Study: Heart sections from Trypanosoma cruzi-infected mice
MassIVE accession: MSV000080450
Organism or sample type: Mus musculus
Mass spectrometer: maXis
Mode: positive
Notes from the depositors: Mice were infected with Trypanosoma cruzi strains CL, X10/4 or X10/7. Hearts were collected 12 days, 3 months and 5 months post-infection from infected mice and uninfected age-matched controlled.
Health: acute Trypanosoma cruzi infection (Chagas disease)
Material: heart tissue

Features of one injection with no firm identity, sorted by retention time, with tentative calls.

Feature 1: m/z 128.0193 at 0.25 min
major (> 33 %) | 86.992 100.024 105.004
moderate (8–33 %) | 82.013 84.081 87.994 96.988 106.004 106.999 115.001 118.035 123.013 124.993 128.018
Probably not a sample metabolite as such: magnesium adduct ion, MgC3H6NO3+.

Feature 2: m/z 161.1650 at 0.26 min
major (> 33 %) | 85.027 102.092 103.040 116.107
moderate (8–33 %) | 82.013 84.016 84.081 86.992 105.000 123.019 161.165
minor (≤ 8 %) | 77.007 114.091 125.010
Losses from the precursor: C2H7N to 116.107, C3H9N to 102.092. No confident formula. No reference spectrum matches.

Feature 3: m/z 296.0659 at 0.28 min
major (> 33 %) | 86.094 104.106 [C5H14NO+] 296.064 [precursor]
moderate (8–33 %) | 85.076 90.054 [C3H8NO2+] 102.057 [C4H8NO2+] 140.144 162.958 [C2H5KO4P+] 169.986 170.038 184.011 196.873 236.994 [C5H11KO6P+] 249.042
[M+K]+ of C8H20NO6P; best candidate, uncertain: Glycero-3-phosphocholine, C[N+](C)(C)CCOP(=O)([O-])OCC(O)CO.
Ranked candidates for C8H20NO6P [M+K]+: Glycero-3-phosphocholine, C[N+](C)(C)CCOP(=O)([O-])OCC(O)CO (56%) | none of these (44%)

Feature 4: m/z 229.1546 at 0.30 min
major (> 33 %) | 142.086 [C7H12NO2+] 229.154 [precursor]
moderate (8–33 %) | 96.080 [C6H10N+] 114.054 [C5H8NO2+] 143.089
minor (≤ 8 %) | 97.088 98.060 [C5H8NO+] 114.091 [C6H12NO+] 124.074
[M]+ of C11H21N2O3; best candidate, uncertain: Tmap, CC(C(=O)N1CCCC1C(=O)[O-])[N+](C)(C)C.
Ranked candidates: Tmap, CC(C(=O)N1CCCC1C(=O)[O-])[N+](C)(C)C as [M]+ (69%) | C[N+](C)(C)CCC(=O)N1CCCC1C(=O)O as [M]+ (in silico) (3%) | none of these (28%)

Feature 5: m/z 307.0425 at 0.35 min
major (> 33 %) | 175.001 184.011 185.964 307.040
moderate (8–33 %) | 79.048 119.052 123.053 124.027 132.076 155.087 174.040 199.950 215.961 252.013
Losses from the precursor: C5H8O4 to 175.001. No confident formula. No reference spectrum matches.

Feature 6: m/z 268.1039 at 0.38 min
major (> 33 %) | 136.062 [C5H6N5+ protonated adenine]
moderate (8–33 %) | 119.035 137.046 [C5H5N4O+]
minor (≤ 8 %) | 268.105 [precursor]
[M+H]+ of C10H13N5O4, probably Adenosine, Nc1ncnc2c1ncn2C1OC(CO)C(O)C1O. Likely class: Purine nucleosides.
Ranked candidates for C10H13N5O4 [M+H]+: Adenosine, Nc1ncnc2c1ncn2C1OC(CO)C(O)C1O (84%) | none of these (16%)

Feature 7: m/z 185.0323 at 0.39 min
major (> 33 %) | 98.985 [C2H4KO2+] 124.999 [C4H6KO2+]
moderate (8–33 %) | 86.096 112.098 138.965 143.007 148.956 156.975 174.985
minor (≤ 8 %) | 124.065 126.024 163.984 167.023 [C5H8KN2O2+] 175.977
[M+K]+ of C5H10N2O3; best candidate, uncertain: Glutamine, NC(=O)CCC(N)C(=O)O. Another ion of the same compound would help confirm this.

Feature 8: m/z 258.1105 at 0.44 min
major (> 33 %) | 86.098 [C5H12N+] 125.001 [C2H6O4P+] 132.075 132.101 [C6H14NO2+]
moderate (8–33 %) | 87.056 88.037 90.056 [C3H8NO2+] 98.982 104.108 [C5H14NO+] 116.995 134.044 137.044 157.977 184.076 [C5H15NO4P+]
Best ion formula, uncertain: C8H21NO6P+. Likely class: Glycerophospholipids.

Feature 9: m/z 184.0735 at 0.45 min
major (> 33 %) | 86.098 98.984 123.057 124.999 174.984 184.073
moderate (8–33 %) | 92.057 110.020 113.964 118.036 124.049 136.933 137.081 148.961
The ion is C5H15NO4P+.

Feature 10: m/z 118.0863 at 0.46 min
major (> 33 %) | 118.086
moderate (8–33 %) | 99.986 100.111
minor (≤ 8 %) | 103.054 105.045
The ion is C5H12NO2+.

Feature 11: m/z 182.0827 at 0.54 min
major (> 33 %) | 91.055 [C7H7+ benzyl/tropylium] 119.050 [C8H7O+] 123.044 [C7H7O2+] 136.076 [C8H10NO+ tyrosine immonium]
moderate (8–33 %) | 95.049 [C6H7O+] 97.969 105.009 105.044 107.047 113.963 119.070 124.049 125.000 159.969
[M+H]+ of C9H11NO3, probably Tyrosine, NC(Cc1ccc(O)cc1)C(=O)O. Likely class: Carboxylic acids and derivatives.
Ranked candidates for C9H11NO3 [M+H]+: Tyrosine, NC(Cc1ccc(O)cc1)C(=O)O (85%) | none of these (15%)

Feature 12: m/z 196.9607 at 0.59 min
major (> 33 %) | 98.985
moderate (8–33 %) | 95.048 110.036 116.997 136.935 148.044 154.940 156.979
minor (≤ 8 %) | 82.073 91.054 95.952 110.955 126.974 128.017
Likely inorganic or metal-containing ion.

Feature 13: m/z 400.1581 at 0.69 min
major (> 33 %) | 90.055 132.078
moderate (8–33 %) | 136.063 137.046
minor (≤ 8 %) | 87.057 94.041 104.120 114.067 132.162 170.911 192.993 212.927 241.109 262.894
Low-mass fragments fit 90.055 C3H8NO2+, 87.057 C3H7N2O+. No confident formula. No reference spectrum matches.

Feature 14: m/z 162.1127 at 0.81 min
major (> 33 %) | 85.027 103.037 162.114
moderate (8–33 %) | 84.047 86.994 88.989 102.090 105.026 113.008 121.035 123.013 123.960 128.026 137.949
The ion is C7H16NO3+. Much of the strong signal is not assigned to this ion.

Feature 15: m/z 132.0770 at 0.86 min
major (> 33 %) | 90.055 [C3H8NO2+] 132.079 [precursor]
moderate (8–33 %) | 86.071 [C3H8N3+] 86.098 87.056 [C3H7N2O+] 87.078
minor (≤ 8 %) | 80.996 103.052 105.075 108.911 115.052 [C4H7N2O2+] 117.957 119.920
[M+H]+ of C4H9N3O2, probably Creatine, CN(CC(=O)O)C(=N)N. Likely class: Carboxylic acids and derivatives. This scan alone may not settle the call.
Ranked candidates for C4H9N3O2 [M+H]+: Creatine, CN(CC(=O)O)C(=N)N (79%) | 2-carbamimidamidopropanoic acid, CC(NC(=N)N)C(=O)O (3%) | none of these (18%)

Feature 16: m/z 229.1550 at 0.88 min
major (> 33 %) | 142.087 [C7H12NO2+] 229.155 [precursor]
moderate (8–33 %) | 96.080 [C6H10N+] 114.055 [C5H8NO2+]
minor (≤ 8 %) | 85.027 [C4H5O2+] 90.950 97.085 98.057 100.942 113.966 114.093 [C6H12NO+] 116.073 126.089 188.924
C11H21N2O3+; most likely C11H20N2O3 as [M+H]+. No structure assigned. This scan alone may not settle the call.

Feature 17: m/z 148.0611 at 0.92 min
major (> 33 %) | 84.045 [C4H6NO+]
moderate (8–33 %) | 80.058 83.950 87.946 93.070 101.060 101.119 118.064 128.951
minor (≤ 8 %) | 80.991 95.047 103.052
C5H10NO4+; most likely C5H9NO4 as [M+H]+. No structure assigned.
Ranked candidates for C5H9NO4 [M+H]+: glutamic acid, NC(CCC(=O)O)C(=O)O (33%) | none of these (67%)

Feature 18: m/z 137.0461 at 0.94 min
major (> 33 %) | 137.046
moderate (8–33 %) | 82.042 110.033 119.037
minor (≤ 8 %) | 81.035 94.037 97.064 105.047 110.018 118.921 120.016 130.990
C5H5N4O+; most likely C5H4N4O as [M+H]+. No structure assigned.

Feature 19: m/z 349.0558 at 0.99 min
major (> 33 %) | 136.062 [C4H10NO4+] 137.046
moderate (8–33 %) | 97.029 [C5H5O2+] 119.036 120.080 [C8H10N+]
minor (≤ 8 %) | 110.034 [C4H4N3O+] 138.050
[M+H]+ of C10H13N4O8P; best candidate, uncertain: Inosine-5'-monophosphate, O=c1nc[nH]c2c1ncn2C1OC(COP(=O)(O)O)C(O)C1O. Likely class: Purine nucleotides.
Ranked candidates for C10H13N4O8P [M+H]+: Inosine-5'-monophosphate, O=c1nc[nH]c2c1ncn2C1OC(COP(=O)(O)O)C(O)C1O (65%) | none of these (35%)

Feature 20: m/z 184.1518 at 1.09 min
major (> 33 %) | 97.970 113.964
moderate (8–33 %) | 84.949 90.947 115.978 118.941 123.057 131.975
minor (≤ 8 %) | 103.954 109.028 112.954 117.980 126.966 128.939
Likely inorganic or metal-containing ion. This scan alone may not settle the call.

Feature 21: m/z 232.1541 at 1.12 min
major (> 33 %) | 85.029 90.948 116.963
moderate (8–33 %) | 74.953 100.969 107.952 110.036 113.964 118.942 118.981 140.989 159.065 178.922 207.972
Best ion formula, uncertain: C11H22NO4+. Much of the strong signal is not assigned to this ion.

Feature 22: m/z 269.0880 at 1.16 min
major (> 33 %) | 137.046 [C5H5N4O+]
moderate (8–33 %) | 136.062 [C4H10NO4+] 138.052
minor (≤ 8 %) | 94.038 110.032 116.996 176.990
[M+H]+ of C10H12N4O5, probably Inosine, O=c1nc[nH]c2c1ncn2C1OC(CO)C(O)C1O. Likely class: Purine nucleosides.
Ranked candidates for C10H12N4O5 [M+H]+: Inosine, O=c1nc[nH]c2c1ncn2C1OC(CO)C(O)C1O (85%) | none of these (15%)

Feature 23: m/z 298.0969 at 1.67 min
major (> 33 %) | 75.025 [C3H7S+] 136.064
moderate (8–33 %) | 80.050 [C5H6N+] 94.025 94.041 [C4H4N3+] 119.041 136.929 159.077 [C6H11N2O3+] 171.001 178.990 183.072 191.002 226.896 281.914
[M+H]+ of C11H15N5O3S; best candidate, uncertain: 5'-methylthioadenosine, CSCC1OC(n2cnc3c(N)ncnc32)C(O)C1O.
Ranked candidates for C11H15N5O3S [M+H]+: 5'-methylthioadenosine, CSCC1OC(n2cnc3c(N)ncnc32)C(O)C1O (56%) | none of these (44%)

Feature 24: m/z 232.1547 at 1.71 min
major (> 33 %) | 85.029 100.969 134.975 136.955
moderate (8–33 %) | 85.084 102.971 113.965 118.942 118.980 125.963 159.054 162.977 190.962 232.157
Best ion formula, uncertain: C11H22NO4+. Much of the strong signal is not assigned to this ion.

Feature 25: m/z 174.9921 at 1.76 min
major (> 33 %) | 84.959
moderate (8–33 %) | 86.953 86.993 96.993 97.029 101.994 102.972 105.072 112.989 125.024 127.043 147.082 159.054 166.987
Likely inorganic or metal-containing ion. This scan alone may not settle the call.

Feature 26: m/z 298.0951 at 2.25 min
major (> 33 %) | 136.061 [C5H6N5+]
moderate (8–33 %) | 75.027 [C3H7S+] 119.038 134.902 137.063 179.014 188.103 [C7H14N3O3+]
minor (≤ 8 %) | 81.050 84.081 [C5H10N+] 123.024 144.060 [C5H10N3S+] 149.010 176.914 184.070 [C7H10N3O3+]
Tentatively 5'-methylthioadenosine, CSCC1OC(n2cnc3c(N)ncnc32)C(O)C1O or a related isomer (C11H15N5O3S, [M+H]+). Likely class: 5'-deoxyribonucleosides.
Ranked candidates for C11H15N5O3S [M+H]+: 5'-methylthioadenosine, CSCC1OC(n2cnc3c(N)ncnc32)C(O)C1O (13%) | CSC1C(O)C(CO)OC1n1cnc2c(N)ncnc21 (5%) | none of these (82%)

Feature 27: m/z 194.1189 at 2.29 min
major (> 33 %) | 107.049 [C7H7O+] 135.044 [C8H7O2+] 194.117 [precursor]
moderate (8–33 %) | 91.057 105.046 131.088 136.048 146.994
minor (≤ 8 %) | 91.949 117.965 134.969 141.953 149.059 [C9H9O2+] 150.106
The ion is C11H16NO2+. This scan alone may not settle the call.

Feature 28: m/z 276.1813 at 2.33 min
major (> 33 %) | 85.028 [C4H5O2+]
moderate (8–33 %) | 91.054 [C7H7+] 110.070
minor (≤ 8 %) | 81.070 [C6H9+] 84.081 [C5H10N+] 86.096 [C5H12N+] 103.052 115.055 [C9H7+] 119.074 138.988 153.097 168.925 177.982 244.869
The ion is C13H26NO5+. This scan alone may not settle the call.

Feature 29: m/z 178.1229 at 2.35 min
major (> 33 %) | 91.055 [C7H7+] 178.124 [precursor]
moderate (8–33 %) | 119.049 [C8H7O+]
minor (≤ 8 %) | 85.025 86.057 92.053 97.066 [C6H9O+] 132.079 [C9H10N+] 155.040 160.076
The ion is C11H16NO+. This scan alone may not settle the call.
